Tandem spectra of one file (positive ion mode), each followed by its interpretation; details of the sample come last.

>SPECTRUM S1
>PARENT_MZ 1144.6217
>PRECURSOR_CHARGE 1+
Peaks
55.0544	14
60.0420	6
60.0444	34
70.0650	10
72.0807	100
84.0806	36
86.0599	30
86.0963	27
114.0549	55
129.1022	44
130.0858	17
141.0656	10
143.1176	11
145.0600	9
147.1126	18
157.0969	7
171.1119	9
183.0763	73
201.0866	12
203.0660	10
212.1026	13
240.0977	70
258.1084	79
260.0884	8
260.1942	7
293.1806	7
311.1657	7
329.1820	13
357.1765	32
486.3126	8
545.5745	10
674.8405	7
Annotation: Low-mass fragments fit 157.0969 C7H13N2O2+, 147.1126 C6H15N2O2+, 145.0600 C5H9N2O3+, 143.1176 C7H15N2O+, 141.0656 C6H9N2O2+, 130.0858 C6H12NO2+, 129.1022 C6H13N2O+, 114.0549 C5H8NO2+, 86.0963 C5H12N+, 86.0599 C4H8NO+, 84.0806 C5H10N+, 72.0807 C4H10N+, 70.0650 C4H8N+, 60.0444 C2H6NO+, 55.0544 C4H7+. No formula scored well. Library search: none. Retention time: 244 s.

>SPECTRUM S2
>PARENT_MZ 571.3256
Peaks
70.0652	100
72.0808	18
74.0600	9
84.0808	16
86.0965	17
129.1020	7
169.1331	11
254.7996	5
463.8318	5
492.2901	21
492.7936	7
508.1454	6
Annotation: Tentative composition C26H47N6O6S+. This ion alone may not settle the call. Estimated probability 0.59. Retention time: 244 s.
Peak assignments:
- 169.1331 = C9H17N2O+
- 129.1020 = C6H13N2O+
- 86.0965 = C5H12N+
- 84.0808 = C5H10N+
- 74.0600 = C3H8NO+
- 72.0808 = C4H10N+
- 70.0652 = C4H8N+

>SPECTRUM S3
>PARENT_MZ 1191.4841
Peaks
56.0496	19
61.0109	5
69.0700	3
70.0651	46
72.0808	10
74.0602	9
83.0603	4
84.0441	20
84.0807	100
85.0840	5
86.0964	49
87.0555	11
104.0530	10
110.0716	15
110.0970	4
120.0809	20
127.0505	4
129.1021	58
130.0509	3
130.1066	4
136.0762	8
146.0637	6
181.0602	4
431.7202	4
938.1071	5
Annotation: Low-mass fragments fit 129.1021 C6H13N2O+, 120.0809 C8H10N+, 87.0555 C3H7N2O+, 86.0964 C5H12N+, 84.0807 C5H10N+, 84.0441 C4H6NO+, 74.0602 C3H8NO+, 72.0808 C4H10N+, 70.0651 C4H8N+, 56.0496 C3H6N+. No formula scored well. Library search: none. Retention time: 277 s.

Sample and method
Organism: Mus musculus
Instrument: Q Exactive
Preparation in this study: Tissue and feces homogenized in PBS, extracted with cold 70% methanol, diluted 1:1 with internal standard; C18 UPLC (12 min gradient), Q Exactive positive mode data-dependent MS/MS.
Extract: 70% methanol
Material: cecum
Genotype: Baat knockout
Data set: BAAT knockout mouse metabolome
MassIVE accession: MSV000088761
